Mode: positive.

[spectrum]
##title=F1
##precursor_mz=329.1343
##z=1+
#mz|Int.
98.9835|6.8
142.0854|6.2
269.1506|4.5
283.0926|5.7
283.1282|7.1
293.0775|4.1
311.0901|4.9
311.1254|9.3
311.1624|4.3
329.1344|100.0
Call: Best ion formula, uncertain: C14H21N2O7+. A better scan would help confirm this. RT 51 s.

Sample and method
Source given for the study: environmental samples
MS platform: LTQ Orbitrap Elite
Material: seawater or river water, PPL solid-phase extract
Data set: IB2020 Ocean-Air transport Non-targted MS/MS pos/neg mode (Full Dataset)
